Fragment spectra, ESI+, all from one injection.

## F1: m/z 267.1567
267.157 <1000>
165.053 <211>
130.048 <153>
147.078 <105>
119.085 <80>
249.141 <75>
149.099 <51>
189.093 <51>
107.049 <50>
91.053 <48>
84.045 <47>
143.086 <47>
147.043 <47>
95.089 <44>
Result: Best ion formula, uncertain: C13H24NaO4+. This spectrum alone may not be enough to confirm it. RT = 3.3 min

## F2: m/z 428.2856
133.085 <1000> (C6H13O3+)
89.060 <823> (C4H9O2+)
180.103 <629>
87.044 <568> (C4H7O2+)
129.091 <327> (C7H13O2+)
85.065 <314> (C5H9O+)
177.114 <192> (C11H15NO+•)
173.119 <143> (C12H15N+•)
255.156 <139>
137.059 <138> (C8H9O2+)
191.141 <136>
181.104 <132>
253.140 <91>
411.258 <88> (C19H39O9+ (loss of NH3))
Result: Best ion formula, uncertain: C19H42NO9+. This spectrum alone may not be enough to confirm it. Estimated probability 0.57. RT = 3.6 min

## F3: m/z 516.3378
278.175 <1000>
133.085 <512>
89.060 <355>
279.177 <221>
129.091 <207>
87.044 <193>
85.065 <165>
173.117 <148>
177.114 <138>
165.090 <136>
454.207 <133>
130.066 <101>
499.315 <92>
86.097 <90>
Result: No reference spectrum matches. No confident formula. Low-mass fragments fit 173.117 C9H17O3+, 133.085 C6H13O3+, 129.091 C7H13O2+, 89.060 C4H9O2+, 87.044 C4H7O2+, 86.097 C5H12N+, 85.065 C5H9O+. Possible markers: 133.085 (polyethylene glycol unit), 89.060 (polyethylene glycol unit). RT = 3.8 min

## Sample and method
Species: Homo sapiens
Acquired on: maXis
Study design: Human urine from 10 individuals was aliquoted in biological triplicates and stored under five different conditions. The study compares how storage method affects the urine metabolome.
Material: urine
Treatment: storage in freezer for 3 months
Data set: Urine Storage Study 5.16.22
Keywords: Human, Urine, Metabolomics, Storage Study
